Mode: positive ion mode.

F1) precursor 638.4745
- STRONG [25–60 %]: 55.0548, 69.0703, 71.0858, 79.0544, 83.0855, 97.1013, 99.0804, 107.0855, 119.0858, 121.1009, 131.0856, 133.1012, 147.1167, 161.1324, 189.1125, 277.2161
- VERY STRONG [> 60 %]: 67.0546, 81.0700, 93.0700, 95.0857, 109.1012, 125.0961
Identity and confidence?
Low-mass fragments fit 161.1324 C12H17+, 147.1167 C11H15+, 131.0856 C10H11+, 119.0858 C9H11+, 109.1012 C8H13+, 107.0855 C8H11+, 97.1013 C7H13+, 95.0857 C7H11+, 93.0700 C7H9+, 83.0855 C6H11+, 81.0700 C6H9+, 79.0544 C6H7+, 71.0858 C5H11+, 69.0703 C5H9+, 67.0546 C5H7+, 55.0548 C4H7+. Tentative formulas, best first: C33H69NO8P+, score 0.22; C40H64NO5+, score 0.09. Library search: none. It comes off at 5.6 min.

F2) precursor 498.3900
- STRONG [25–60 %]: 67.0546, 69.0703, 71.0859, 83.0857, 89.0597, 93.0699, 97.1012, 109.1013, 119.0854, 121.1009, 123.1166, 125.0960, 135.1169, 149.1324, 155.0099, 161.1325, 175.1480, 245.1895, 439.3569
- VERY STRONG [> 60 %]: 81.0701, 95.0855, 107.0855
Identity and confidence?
Low-mass fragments fit 161.1325 C12H17+, 149.1324 C11H17+, 135.1169 C10H15+, 123.1166 C9H15+, 119.0854 C9H11+, 109.1013 C8H13+, 107.0855 C8H11+, 97.1012 C7H13+, 95.0855 C7H11+, 93.0699 C7H9+, 89.0597 C4H9O2+, 83.0857 C6H11+, 81.0701 C6H9+, 71.0859 C5H11+, 69.0703 C5H9+, 67.0546 C5H7+. Possible markers: 89.0597 (polyethylene glycol unit). Tentative formulas, best first: C27H52N3O5+, score 0.20; C32H52NO3+, score 0.11. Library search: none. It comes off at 5.5 min.

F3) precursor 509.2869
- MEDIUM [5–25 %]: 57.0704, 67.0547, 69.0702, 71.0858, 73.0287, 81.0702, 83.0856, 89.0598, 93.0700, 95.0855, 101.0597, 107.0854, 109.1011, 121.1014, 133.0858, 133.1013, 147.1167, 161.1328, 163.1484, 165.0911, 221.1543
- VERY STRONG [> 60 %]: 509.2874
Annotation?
C29H42NaO6+; most likely C29H42O6 as [M+Na]+. No structure assigned. Another ion of the same compound would help confirm this. Confidence 0.76. It comes off at 5.6 min.
Annotated peaks: 509.2874: C29H42NaO6+ (precursor) | 221.1543: C14H21O2+ | 165.0911: C10H13O2+ | 163.1484: C12H19+ | 161.1328: C12H17+ | 147.1167: C11H15+ | 109.1011: C8H13+ | 107.0854: C8H11+ | 101.0597: C5H9O2+ | 95.0855: C7H11+ | 93.0700: C7H9+ | 83.0856: C6H11+ | 81.0702: C6H9+ | 73.0287: C3H5O2+ | 71.0858: C5H11+ | 69.0702: C5H9+ | 67.0547: C5H7+ | 57.0704: C4H9+

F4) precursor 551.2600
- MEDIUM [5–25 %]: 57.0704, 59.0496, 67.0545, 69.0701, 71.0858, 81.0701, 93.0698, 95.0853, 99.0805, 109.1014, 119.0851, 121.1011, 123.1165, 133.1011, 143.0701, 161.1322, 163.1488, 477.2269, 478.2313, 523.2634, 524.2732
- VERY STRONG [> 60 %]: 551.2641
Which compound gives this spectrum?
Best ion formula, uncertain: C30H40NaO8+. This scan alone may not settle the call. Confidence 0.69. It comes off at 5.6 min.
Annotated peaks: 551.2641: C30H40NaO8+ (precursor) | 523.2634: C29H40NaO7+ loss of CO | 478.2313: C27H35NaO6+• | 163.1488: C12H19+ | 161.1322: C12H17+ | 143.0701: C7H11O3+ | 123.1165: C9H15+ | 119.0851: C9H11+ | 109.1014: C8H13+ | 99.0805: C6H11O+ | 95.0853: C7H11+ | 93.0698: C7H9+ | 81.0701: C6H9+ | 71.0858: C5H11+ | 69.0701: C5H9+ | 67.0545: C5H7+ | 59.0496: C3H7O+ | 57.0704: C4H9+
Ranked candidates for C30H40O8 [M+Na]+: 3Beta-Acetoxydeoxodihydrogedunin, CC(=O)OC1CCC2(C)C(CC(OC(C)=O)C3(C)C2CCC2(C)C(c4ccoc4)OC(=O)C4OC423)C1(C)C 13% | other 87%

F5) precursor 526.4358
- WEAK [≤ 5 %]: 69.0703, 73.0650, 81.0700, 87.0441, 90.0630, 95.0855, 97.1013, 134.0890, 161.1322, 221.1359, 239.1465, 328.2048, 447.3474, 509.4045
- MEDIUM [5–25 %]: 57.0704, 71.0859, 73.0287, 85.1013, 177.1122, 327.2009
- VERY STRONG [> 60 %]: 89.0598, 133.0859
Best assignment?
[M+NH4]+ of C27H56O8; a weak lead is CCCCCCCCCCCCCOCCOCCOCCOCCOCCOCCOCCO or something close to it. Likely class: Organooxygen compounds. Confidence 0.68. It comes off at 5.5 min.
Annotated peaks: 509.4045: C27H57O8+ loss of NH3 | 327.2009: C14H31O8+ loss of C13H29N | 85.1013: C6H13+ | 73.0287: C3H5O2+ | 71.0859: C5H11+ | 57.0704: C4H9+
Ranked candidates for C27H56O8 [M+NH4]+: CCCCCCCCCCCCCOCCOCCOCCOCCOCCOCCOCCO 68% | CC(C)CCCCCCCCCCOCCOCCOCCOCCOCCOCCOCCO 4% | other 28%

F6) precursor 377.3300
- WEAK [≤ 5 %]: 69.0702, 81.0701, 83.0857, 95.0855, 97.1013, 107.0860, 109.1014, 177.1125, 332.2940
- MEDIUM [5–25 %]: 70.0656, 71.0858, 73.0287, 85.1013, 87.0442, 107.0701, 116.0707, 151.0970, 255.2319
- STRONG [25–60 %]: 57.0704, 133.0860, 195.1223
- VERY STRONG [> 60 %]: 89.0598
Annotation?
Low-mass fragments fit 116.0707 C5H10NO2+, 107.0701 C4H11O3+, 89.0598 C4H9O2+, 87.0442 C4H7O2+, 85.1013 C6H13+, 73.0287 C3H5O2+, 71.0858 C5H11+, 70.0656 C4H8N+, 57.0704 C4H9+. Possible markers: 89.0598 (polyethylene glycol unit). No formula scored well. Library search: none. It comes off at 5.6 min.

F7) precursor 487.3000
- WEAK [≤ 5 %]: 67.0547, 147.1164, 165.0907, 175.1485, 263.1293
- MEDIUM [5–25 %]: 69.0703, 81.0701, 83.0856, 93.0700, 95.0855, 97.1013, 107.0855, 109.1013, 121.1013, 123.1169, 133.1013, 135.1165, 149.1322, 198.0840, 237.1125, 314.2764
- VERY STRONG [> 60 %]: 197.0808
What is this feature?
Low-mass fragments fit 149.1322 C11H17+, 135.1165 C10H15+, 123.1169 C9H15+, 109.1013 C8H13+, 107.0855 C8H11+, 97.1013 C7H13+, 95.0855 C7H11+, 93.0700 C7H9+, 83.0856 C6H11+, 81.0701 C6H9+, 69.0703 C5H9+. Tentative formulas, best first: C24H43N2O8+, score 0.15. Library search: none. It comes off at 5.6 min.

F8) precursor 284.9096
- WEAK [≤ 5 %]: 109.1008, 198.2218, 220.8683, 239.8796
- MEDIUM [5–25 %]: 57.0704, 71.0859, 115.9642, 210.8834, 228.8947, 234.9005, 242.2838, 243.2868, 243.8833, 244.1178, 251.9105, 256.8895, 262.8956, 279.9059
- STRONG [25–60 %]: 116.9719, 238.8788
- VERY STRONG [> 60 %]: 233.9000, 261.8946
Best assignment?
Likely inorganic or metal-containing ion. Confidence 0.80. It comes off at 5.6 min.

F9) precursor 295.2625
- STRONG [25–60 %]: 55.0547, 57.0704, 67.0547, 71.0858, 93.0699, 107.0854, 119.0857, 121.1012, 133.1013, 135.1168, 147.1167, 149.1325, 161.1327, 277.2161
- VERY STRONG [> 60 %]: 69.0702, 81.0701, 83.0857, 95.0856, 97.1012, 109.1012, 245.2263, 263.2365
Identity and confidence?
A weak lead: FA 18:1;O methyl ester, C19H36O3, [M+H-H2O]+. Confidence 0.66. It comes off at 5.6 min.
Annotated peaks: 263.2365: C18H31O+ loss of CH4O | 245.2263: C18H29+ loss of CH6O2 | 161.1327: C12H17+ loss of C7H18O2 | 149.1325: C11H17+ loss of C8H18O2 | 147.1167: C11H15+ loss of C8H20O2 | 135.1168: C10H15+ loss of C9H20O2 | 119.0857: C9H11+ loss of C10H24O2 | 109.1012: C8H13+ loss of C11H22O2 | 107.0854: C8H11+ loss of C11H24O2 | 97.1012: C7H13+ loss of C12H22O2 | 95.0856: C7H11+ | 93.0699: C7H9+ | 83.0857: C6H11+ | 81.0701: C6H9+ | 71.0858: C5H11+ | 69.0702: C5H9+ | 67.0547: C5H7+ | 57.0704: C4H9+ | 55.0547: C4H7+

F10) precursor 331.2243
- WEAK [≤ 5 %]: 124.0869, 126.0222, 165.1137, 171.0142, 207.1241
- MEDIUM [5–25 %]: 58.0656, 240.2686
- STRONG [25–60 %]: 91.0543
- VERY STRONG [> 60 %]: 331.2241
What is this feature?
Ion formula C19H32NaO3+; adduct and structure open. Another ion of the same compound would help confirm this. It comes off at 5.5 min.

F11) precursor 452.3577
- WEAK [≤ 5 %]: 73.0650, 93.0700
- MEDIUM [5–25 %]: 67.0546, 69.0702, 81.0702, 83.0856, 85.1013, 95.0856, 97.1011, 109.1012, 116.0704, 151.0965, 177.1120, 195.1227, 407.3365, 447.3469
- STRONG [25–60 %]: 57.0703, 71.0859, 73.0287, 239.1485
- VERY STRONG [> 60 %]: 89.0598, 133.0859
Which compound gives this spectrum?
C23H50NO7+; most likely C23H46O7 as [M+NH4]+. No structure assigned. Confidence 0.85. It comes off at 5.6 min.
Annotated peaks: 407.3365: C22H47O6+ loss of CH3NO | 239.1485: C10H23O6+ | 195.1227: C8H19O5+ | 177.1120: C8H17O4+ | 151.0965: C6H15O4+ | 109.1012: C8H13+ | 97.1011: C7H13+ | 95.0856: C7H11+ | 89.0598: C4H9O2+ | 85.1013: C6H13+ | 83.0856: C6H11+ | 81.0702: C6H9+ | 73.0287: C3H5O2+ | 71.0859: C5H11+ | 69.0702: C5H9+ | 67.0546: C5H7+ | 57.0703: C4H9+
Ranked candidates for C23H46O7 [M+NH4]+: CCCCCCCCCCCCOCCOCCOCCOCCOCCOC=O (in silico) 9% | C=CCCCCCCCCCOCCOCCOCCOCCOCCOCCO 7% | other 84%

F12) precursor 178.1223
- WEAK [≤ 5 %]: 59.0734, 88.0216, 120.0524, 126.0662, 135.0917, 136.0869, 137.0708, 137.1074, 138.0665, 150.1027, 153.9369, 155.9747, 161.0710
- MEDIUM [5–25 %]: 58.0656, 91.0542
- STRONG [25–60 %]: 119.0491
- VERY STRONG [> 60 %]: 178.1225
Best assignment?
Ion formula C11H16NO+; adduct and structure open. This scan alone may not settle the call. Confidence 0.98. It comes off at 5.6 min.
Annotated peaks: 178.1225: C11H16NO+ (precursor) | 119.0491: C8H7O+ loss of C3H9N | 91.0542: C7H7+ loss of C4H9NO | 58.0656: C3H8N+ loss of C8H8O
Ranked candidates for C11H16NO [M]+: (2-formylphenyl)methyl-trimethylazanium, C[N+](C)(C)Cc1ccccc1C=O 7% | (3-formylphenyl)methyl-trimethylazanium, C[N+](C)(C)Cc1cccc(C=O)c1 4% | other 89%

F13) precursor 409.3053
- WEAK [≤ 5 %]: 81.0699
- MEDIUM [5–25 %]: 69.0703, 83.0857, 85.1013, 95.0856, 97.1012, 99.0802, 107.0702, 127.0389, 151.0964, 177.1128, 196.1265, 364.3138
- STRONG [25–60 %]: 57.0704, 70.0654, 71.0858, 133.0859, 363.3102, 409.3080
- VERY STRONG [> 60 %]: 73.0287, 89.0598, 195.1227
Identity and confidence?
Low-mass fragments fit 107.0702 C4H11O3+, 97.1012 C7H13+, 95.0856 C7H11+, 89.0598 C4H9O2+, 85.1013 C6H13+, 83.0857 C6H11+, 73.0287 C3H5O2+, 71.0858 C5H11+, 70.0654 C4H8N+, 69.0703 C5H9+, 57.0704 C4H9+. Possible markers: 89.0598 (polyethylene glycol unit), 70.0654 (proline immonium). No formula scored well. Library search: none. It comes off at 5.6 min.

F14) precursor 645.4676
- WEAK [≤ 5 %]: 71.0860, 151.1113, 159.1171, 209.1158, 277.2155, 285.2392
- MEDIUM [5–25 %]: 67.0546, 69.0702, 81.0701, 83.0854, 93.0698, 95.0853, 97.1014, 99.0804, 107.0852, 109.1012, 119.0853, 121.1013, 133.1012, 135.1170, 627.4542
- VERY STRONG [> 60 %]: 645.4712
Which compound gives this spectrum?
Low-mass fragments fit 159.1171 C12H15+, 135.1170 C10H15+, 119.0853 C9H11+, 109.1012 C8H13+, 107.0852 C8H11+, 97.1014 C7H13+, 95.0853 C7H11+, 93.0698 C7H9+, 83.0854 C6H11+, 81.0701 C6H9+, 71.0860 C5H11+, 69.0702 C5H9+, 67.0546 C5H7+. Tentative formulas, best first: C34H65N2O9+, score 0.35. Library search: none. It comes off at 5.6 min.

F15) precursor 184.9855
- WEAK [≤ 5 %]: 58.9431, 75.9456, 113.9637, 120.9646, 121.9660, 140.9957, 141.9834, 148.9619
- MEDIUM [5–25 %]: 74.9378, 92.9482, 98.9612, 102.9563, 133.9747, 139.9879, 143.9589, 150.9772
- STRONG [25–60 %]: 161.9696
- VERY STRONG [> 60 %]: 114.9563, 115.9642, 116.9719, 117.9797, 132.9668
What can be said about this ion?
Likely inorganic or metal-containing ion. Confidence 0.80. It comes off at 5.6 min.

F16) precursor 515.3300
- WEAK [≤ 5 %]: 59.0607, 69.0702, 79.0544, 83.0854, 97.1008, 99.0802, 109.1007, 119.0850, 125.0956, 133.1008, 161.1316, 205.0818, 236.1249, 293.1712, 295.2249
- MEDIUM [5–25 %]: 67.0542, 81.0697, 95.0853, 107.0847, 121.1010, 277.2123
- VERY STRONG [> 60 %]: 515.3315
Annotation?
Low-mass fragments fit 119.0850 C9H11+, 109.1007 C8H13+, 97.1008 C7H13+, 95.0853 C7H11+, 83.0854 C6H11+, 81.0697 C6H9+, 79.0544 C6H7+, 69.0702 C5H9+, 67.0542 C5H7+, 59.0607 C2H7N2+. No formula scored well. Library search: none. It comes off at 5.6 min.

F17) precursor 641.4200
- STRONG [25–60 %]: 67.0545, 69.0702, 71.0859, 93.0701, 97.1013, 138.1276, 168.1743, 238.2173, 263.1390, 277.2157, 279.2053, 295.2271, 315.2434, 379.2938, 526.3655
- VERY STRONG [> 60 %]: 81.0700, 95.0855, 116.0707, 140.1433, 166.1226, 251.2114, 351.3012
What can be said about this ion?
Low-mass fragments fit 168.1743 C11H22N+, 140.1433 C9H18N+, 138.1276 C9H16N+, 116.0707 C5H10NO2+, 97.1013 C7H13+, 95.0855 C7H11+, 93.0701 C7H9+, 81.0700 C6H9+, 71.0859 C5H11+, 69.0702 C5H9+, 67.0545 C5H7+. No formula scored well. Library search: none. It comes off at 5.6 min.

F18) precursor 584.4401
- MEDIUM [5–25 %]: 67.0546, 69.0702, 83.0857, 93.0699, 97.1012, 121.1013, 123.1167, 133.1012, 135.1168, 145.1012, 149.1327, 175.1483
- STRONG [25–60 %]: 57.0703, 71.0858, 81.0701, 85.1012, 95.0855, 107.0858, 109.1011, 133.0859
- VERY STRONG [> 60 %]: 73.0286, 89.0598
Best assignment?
C29H62NO10+; most likely C29H58O10 as [M+NH4]+. No structure assigned. This scan alone may not settle the call. Confidence 0.87. It comes off at 5.6 min.
Annotated peaks: 175.1483: C13H19+ | 149.1327: C11H17+ | 145.1012: C11H13+ | 135.1168: C10H15+ | 123.1167: C9H15+ | 109.1011: C8H13+ | 107.0858: C8H11+ | 97.1012: C7H13+ | 95.0855: C7H11+ | 93.0699: C7H9+ | 89.0598: C4H9O2+ | 85.1012: C6H13+ | 83.0857: C6H11+ | 81.0701: C6H9+ | 73.0286: C3H5O2+ | 71.0858: C5H11+ | 69.0702: C5H9+ | 67.0546: C5H7+ | 57.0703: C4H9+
Ranked candidates for C29H58O10 [M+NH4]+: CCCCCCCCCCCC1OCC(COCCOCCOCCOCCOCCOCCOCCO)O1 6% | CCCCCCCCCCCCOCCOCCOCCOCCOCCOCCOCCOCCOC=O (in silico) 5% | CCCCCCCCCCOCCOCCOCCOCCOCCOCCOCCOCCC(=O)OCC 3% | other 86%

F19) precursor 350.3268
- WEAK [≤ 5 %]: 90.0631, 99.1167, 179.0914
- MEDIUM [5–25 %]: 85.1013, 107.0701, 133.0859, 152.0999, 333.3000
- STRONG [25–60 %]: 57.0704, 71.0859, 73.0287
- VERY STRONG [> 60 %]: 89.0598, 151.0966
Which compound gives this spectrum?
[M+NH4]+ of C19H40O4; a weak lead is 2-[2-(2-tridecoxyethoxy)ethoxy]ethanol, CCCCCCCCCCCCCOCCOCCOCCO or something close to it. Likely class: Organooxygen compounds. Confidence 0.58. It comes off at 5.6 min.
Annotated peaks: 333.3000: C19H41O4+ loss of NH3 | 151.0966: C6H15O4+ loss of C13H29N | 107.0701: C4H11O3+ | 85.1013: C6H13+ | 73.0287: C3H5O2+ | 71.0859: C5H11+ | 57.0704: C4H9+
Ranked candidates for C19H40O4 [M+NH4]+: 2-[2-(2-tridecoxyethoxy)ethoxy]ethanol, CCCCCCCCCCCCCOCCOCCOCCO 58% | 2-[2-[2-(11-methyldodecoxy)ethoxy]ethoxy]ethanol, CC(C)CCCCCCCCCCOCCOCCOCCO 7% | other 35%

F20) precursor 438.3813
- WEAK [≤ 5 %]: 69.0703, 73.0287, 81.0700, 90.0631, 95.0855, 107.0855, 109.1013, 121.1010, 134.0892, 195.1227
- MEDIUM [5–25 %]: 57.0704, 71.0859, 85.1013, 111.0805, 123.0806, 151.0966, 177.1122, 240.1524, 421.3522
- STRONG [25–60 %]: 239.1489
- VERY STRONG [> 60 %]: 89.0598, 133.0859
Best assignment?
C23H52NO6+; most likely C23H48O6 as [M+NH4]+. No structure assigned. Likely class: Organooxygen compounds. Confidence 0.87. It comes off at 5.6 min.
Annotated peaks: 421.3522: C23H49O6+ loss of NH3 | 239.1489: C10H23O6+ loss of C13H29N | 195.1227: C8H19O5+ | 151.0966: C6H15O4+ | 123.0806: C8H11O+ | 111.0805: C7H11O+ | 95.0855: C7H11+ | 85.1013: C6H13+ | 71.0859: C5H11+ | 57.0704: C4H9+
Ranked candidates for C23H48O6 [M+NH4]+: 2-[2-[2-[2-(2-tridecoxyethoxy)ethoxy]ethoxy]ethoxy]ethanol, CCCCCCCCCCCCCOCCOCCOCCOCCOCCO 13% | CCCCCCCCCCCC(C)OCCOCCOCCOCCOCCO (in silico) 8% | CCCCCCCC(CCCCC)OCCOCCOCCOCCOCCO 3% | other 76%

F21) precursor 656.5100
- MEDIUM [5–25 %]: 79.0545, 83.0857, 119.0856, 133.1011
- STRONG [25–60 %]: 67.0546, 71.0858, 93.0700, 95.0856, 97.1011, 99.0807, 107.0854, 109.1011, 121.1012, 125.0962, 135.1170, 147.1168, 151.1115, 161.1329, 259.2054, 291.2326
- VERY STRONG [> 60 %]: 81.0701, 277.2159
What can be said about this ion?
C37H70NO8+; most likely C37H66O8 as [M+NH4]+. No structure assigned. Confidence 0.77. It comes off at 5.6 min.
Annotated peaks: 291.2326: C19H31O2+ | 277.2159: C18H29O2+ | 259.2054: C18H27O+ | 161.1329: C12H17+ | 151.1115: C10H15O+ | 147.1168: C11H15+ | 135.1170: C10H15+ | 125.0962: C8H13O+ | 119.0856: C9H11+ | 109.1011: C8H13+ | 107.0854: C8H11+ | 99.0807: C6H11O+ | 97.1011: C7H13+ | 95.0856: C7H11+ | 93.0700: C7H9+ | 83.0857: C6H11+ | 81.0701: C6H9+ | 79.0545: C6H7+ | 71.0858: C5H11+ | 67.0546: C5H7+

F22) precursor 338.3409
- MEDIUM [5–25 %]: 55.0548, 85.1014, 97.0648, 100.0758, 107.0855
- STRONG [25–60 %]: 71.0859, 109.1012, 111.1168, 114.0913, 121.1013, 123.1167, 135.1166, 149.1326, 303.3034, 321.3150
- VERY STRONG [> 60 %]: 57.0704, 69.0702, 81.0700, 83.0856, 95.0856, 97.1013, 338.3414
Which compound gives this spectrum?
C22H44NO+; most likely C22H43NO as [M+H]+. No structure assigned. Likely class: Fatty Acyls. Confidence 0.93. It comes off at 5.6 min.
Annotated peaks: 338.3414: C22H44NO+ (precursor) | 321.3150: C22H41O+ loss of NH3 | 303.3034: C22H39+ loss of H2O + NH3 | 149.1326: C11H17+ loss of C11H27NO | 135.1166: C10H15+ | 123.1167: C9H15+ | 114.0913: C6H12NO+ | 111.1168: C8H15+ | 109.1012: C8H13+ | 107.0855: C8H11+ | 100.0758: C5H10NO+ | 97.1013: C7H13+ | 97.0648: C6H9O+ | 95.0856: C7H11+ | 85.1014: C6H13+ | 83.0856: C6H11+ | 81.0700: C6H9+ | 71.0859: C5H11+ | 69.0702: C5H9+ | 57.0704: C4H9+ | 55.0548: C4H7+

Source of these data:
Organism or sample type: Mus musculus
Instrument: Q Exactive
Study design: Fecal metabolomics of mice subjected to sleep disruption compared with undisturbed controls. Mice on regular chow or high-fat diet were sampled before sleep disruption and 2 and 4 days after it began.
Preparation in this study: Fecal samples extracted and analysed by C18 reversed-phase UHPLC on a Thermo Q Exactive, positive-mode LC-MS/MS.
Treatment: sleep disruption
Strain: C57BL/6N
Method: C18 RP UHPLC, Q Exactive, positive mode
Time: before sleep disruption
Latitude and longitude as deposited: 42.06 N, 87.67 W
Material: feces
Medium: regular chow diet
Dataset: ONR MouseStudy
Tags: Sleep Disruption
